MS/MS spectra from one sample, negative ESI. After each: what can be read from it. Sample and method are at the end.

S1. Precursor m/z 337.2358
59.014 (230, C2H3O2-), 181.188 (88), 255.232 (999, C16H31O2-), 337.237 (113, C18H34NaO4- precursor)
Annotation: Best ion formula, uncertain: C18H34NaO4-. Another ion of the same compound would help confirm this. tR 1422 s. Collision energy 30.

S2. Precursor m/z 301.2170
59.014 (191, C2H3O2-), 121.029 (999, C7H5O2-), 240.078 (122), 301.218 (294, C20H29O2- precursor)
Annotation: C20H29O2-; most likely C20H30O2 as [M-H]-. No structure assigned. The spectrum may be mixed. tR 1423 s. Collision energy 30.

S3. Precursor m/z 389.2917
59.014 (999, C2H3O2-), 143.991 (46)
Annotation: Ion formula C21H41O6-; adduct and structure open. This scan alone may not settle the call. The spectrum may be mixed. tR 1425 s. Collision energy 30.

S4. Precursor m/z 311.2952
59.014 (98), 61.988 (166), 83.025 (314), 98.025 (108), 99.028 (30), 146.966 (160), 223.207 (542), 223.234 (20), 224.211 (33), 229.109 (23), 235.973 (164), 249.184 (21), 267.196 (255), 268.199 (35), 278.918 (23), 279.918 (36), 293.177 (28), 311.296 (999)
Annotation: Ion formula C20H39O2-; adduct and structure open. This scan alone may not settle the call. The spectrum may be mixed. tR 1424 s. Collision energy 30.

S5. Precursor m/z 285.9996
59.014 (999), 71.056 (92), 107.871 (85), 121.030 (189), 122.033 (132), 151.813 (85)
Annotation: Candidate ion formulas, none certain: C7H10Cl2N3O5- 0.14; C6H10ClN3O6P- 0.10. tR 1423 s. Collision energy 30.

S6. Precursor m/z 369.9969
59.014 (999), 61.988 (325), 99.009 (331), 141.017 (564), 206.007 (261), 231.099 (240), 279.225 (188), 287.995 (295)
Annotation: Probably not a sample metabolite as such: magnesium adduct ion, MgC16H9NO6Cl-. The spectrum may be mixed. tR 1422 s. Collision energy 30.

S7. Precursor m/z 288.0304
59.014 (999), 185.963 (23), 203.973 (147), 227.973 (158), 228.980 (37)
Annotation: Candidate ion formulas, none certain: C7H15NO7PS- 0.12. The spectrum may be mixed. tR 1423 s. Collision energy 30.

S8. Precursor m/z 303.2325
59.014 (900, C2H3O2-), 100.933 (611), 121.030 (447, C7H5O2-), 303.232 (999, C20H31O2- precursor)
Annotation: Best ion formula, uncertain: C20H31O2-. The spectrum may be mixed. tR 1423 s. Collision energy 30.

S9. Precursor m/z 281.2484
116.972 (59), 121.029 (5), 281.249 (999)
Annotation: Best ion formula, uncertain: C18H33O2-. This scan alone may not settle the call. tR 1423 s. Collision energy 30.

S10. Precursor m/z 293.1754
68.920 (124), 156.825 (136), 192.116 (156, C12H16O2-•), 193.160 (999, C13H21O-), 249.187 (357, C16H25O2-), 293.178 (377, C17H25O4- precursor)
Annotation: C17H25O4-; most likely C17H26O4 as [M-H]-. No structure assigned. tR 1423 s. Collision energy 30.

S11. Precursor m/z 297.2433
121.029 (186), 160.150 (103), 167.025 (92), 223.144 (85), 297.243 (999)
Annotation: Ion formula C18H33O3-; adduct and structure open. This scan alone may not settle the call. The spectrum may be mixed. tR 1421 s. Collision energy 30.

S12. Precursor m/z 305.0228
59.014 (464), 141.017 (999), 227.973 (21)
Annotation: Probably not a sample metabolite as such: salt cluster ion, C8H12O8Na3-. tR 1424 s. Collision energy 30.

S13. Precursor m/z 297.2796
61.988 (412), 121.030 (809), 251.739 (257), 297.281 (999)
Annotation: Best ion formula, uncertain: C19H37O2-. The spectrum may be mixed. tR 1424 s. Collision energy 30.

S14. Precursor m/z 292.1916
59.014 (456, C2H3O2-), 61.988 (999), 143.947 (177), 156.001 (194), 193.160 (704, C13H21O-), 232.945 (185), 248.202 (566, C16H26NO-)
Annotation: Best ion formula, uncertain: C17H26NO3-. Another ion of the same compound would help confirm this. The spectrum may be mixed. tR 1423 s. Collision energy 30.

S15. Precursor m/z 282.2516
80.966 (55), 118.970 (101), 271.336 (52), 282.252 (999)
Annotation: Best ion formula, uncertain: C18H33O2-. The selected precursor is its M+1 isotope peak. tR 1424 s. Collision energy 30.

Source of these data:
Source: Caenorhabditis elegans
MS platform: Thermo Orbitrap ID-X Tribrid
Study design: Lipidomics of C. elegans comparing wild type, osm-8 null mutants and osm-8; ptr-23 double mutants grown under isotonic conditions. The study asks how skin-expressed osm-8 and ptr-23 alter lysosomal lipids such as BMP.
Sample metadata: medium: NGM plates with OP50, 51 mM NaCl; material: whole worms (day 1 adults); time: day 1 adult; genotype: osm-8(dr170) ptr-23(dr180) double mutant; method: negative mode lipidomics, C18
Project: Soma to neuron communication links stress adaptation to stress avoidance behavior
